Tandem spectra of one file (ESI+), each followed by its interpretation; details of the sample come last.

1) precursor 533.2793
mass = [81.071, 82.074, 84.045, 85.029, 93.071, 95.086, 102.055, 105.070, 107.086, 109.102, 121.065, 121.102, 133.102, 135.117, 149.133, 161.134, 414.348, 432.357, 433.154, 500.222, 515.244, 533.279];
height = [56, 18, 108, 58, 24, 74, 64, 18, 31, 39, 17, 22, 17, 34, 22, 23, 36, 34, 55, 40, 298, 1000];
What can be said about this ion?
Ion formula probably C35H37N2O3+. This scan alone may not settle the call. RT = 11.3 min

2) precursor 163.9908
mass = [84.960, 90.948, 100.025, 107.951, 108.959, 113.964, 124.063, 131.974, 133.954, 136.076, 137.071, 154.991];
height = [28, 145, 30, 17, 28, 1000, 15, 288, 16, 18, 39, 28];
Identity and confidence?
Likely inorganic or metal-containing ion. Confidence 0.80. RT = 13.1 min

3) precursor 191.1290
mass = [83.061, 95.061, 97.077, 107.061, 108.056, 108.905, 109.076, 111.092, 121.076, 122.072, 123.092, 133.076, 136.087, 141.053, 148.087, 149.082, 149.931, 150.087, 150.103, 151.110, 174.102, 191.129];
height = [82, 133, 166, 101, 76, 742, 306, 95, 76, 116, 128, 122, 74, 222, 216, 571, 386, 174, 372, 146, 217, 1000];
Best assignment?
Ion formula probably C10H15N4+. Confidence 0.55. RT = 11.7 min.
Peak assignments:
- m/z 83.061 C4H7N2+ (C6H8N2 lost)
- m/z 95.061 C5H7N2+ (C5H8N2 lost)
- m/z 97.077 C5H9N2+ (C5H6N2 lost)
- m/z 107.061 C6H7N2+ (C4H8N2 lost)
- m/z 108.056 C5H6N3+ (C5H9N lost)
- m/z 109.076 C6H9N2+ (C4H6N2 lost)
- m/z 111.092 C6H11N2+ (C4H4N2 lost)
- m/z 121.076 C7H9N2+ (C3H6N2 lost)
- m/z 122.072 C6H8N3+ (C4H7N lost)
- m/z 123.092 C7H11N2+ (C3H4N2 lost)
- m/z 133.076 C8H9N2+ (C2H6N2 lost)
- m/z 136.087 C7H10N3+ (C3H5N lost)
- m/z 148.087 C8H10N3+ (C2H5N lost)
- m/z 149.082 C7H9N4+ (C3H6 lost)
- m/z 150.103 C8H12N3+ (C2H3N lost)
- m/z 151.110 C8H13N3+•
- m/z 174.102 C10H12N3+ (NH3 lost)
- m/z 191.129 C10H15N4+ precursor

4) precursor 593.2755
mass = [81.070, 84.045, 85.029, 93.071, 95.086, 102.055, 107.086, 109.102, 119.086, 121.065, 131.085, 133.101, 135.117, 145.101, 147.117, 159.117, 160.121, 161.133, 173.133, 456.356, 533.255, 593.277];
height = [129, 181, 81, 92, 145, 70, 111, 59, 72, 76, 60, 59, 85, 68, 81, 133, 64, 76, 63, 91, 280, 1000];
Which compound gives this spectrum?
Losses from the precursor: C2H4O2 to 533.255. Fragments with one fitting formula: 173.133 C13H17+, 161.133 C12H17+, 147.117 C11H15+, 135.117 C10H15+, 131.085 C10H11+, 121.065 C8H9O+, 119.086 C9H11+, 109.102 C8H13+, 107.086 C8H11+, 102.055 C4H8NO2+, 85.029 C4H5O2+, 84.045 C4H6NO+, 81.070 C6H9+. Often a marker: 84.045 (glutamate or glutamine fragment); isomers are possible. RT = 11.2 min

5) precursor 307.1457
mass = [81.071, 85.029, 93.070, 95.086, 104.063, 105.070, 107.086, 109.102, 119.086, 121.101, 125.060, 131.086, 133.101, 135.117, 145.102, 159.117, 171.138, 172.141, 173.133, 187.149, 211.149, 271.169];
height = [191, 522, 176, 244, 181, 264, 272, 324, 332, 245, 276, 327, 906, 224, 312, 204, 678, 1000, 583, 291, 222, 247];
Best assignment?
Ion formula probably C19H24KO+. This ion alone may not settle the call. Confidence 0.65. RT = 10.8 min.
Peak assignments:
- m/z 81.071 C6H9+
- m/z 93.070 C7H9+
- m/z 95.086 C7H11+
- m/z 104.063 C8H8+•
- m/z 105.070 C8H9+
- m/z 107.086 C8H11+
- m/z 109.102 C8H13+ (C11H11KO lost)
- m/z 119.086 C9H11+ (C10H13KO lost)
- m/z 131.086 C10H11+ (C9H13KO lost)
- m/z 135.117 C10H15+ (C9H9KO lost)
- m/z 173.133 C13H17+ (C6H7KO lost)
- m/z 187.149 C14H19+ (C5H5KO lost)
- m/z 211.149 C16H19+ (C3H5KO lost)

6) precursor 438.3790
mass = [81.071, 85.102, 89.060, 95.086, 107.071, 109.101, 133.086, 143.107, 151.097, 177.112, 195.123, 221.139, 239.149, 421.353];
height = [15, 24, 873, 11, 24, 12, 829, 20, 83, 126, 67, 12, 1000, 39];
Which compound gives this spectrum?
Likely formula C23H48O6 ([M+NH4]+, ion C23H52NO6+). Confidence 0.89. RT = 11.0 min.
Candidates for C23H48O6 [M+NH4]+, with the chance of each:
- 2-[2-[2-[2-(2-tridecoxyethoxy)ethoxy]ethoxy]ethoxy]ethanol, CCCCCCCCCCCCCOCCOCCOCCOCCOCCO (0.20)
- CCCCCCCCCCCC(C)OCCOCCOCCOCCOCCO (in silico) (0.11)
- other (0.69)
Peak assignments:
- m/z 151.097 C6H15O4+
- m/z 195.123 C8H19O5+
- m/z 239.149 C10H23O6+ (C13H29N lost)

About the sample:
Source given for the study: environmental samples
Mass spectrometer: Q Exactive
Preparation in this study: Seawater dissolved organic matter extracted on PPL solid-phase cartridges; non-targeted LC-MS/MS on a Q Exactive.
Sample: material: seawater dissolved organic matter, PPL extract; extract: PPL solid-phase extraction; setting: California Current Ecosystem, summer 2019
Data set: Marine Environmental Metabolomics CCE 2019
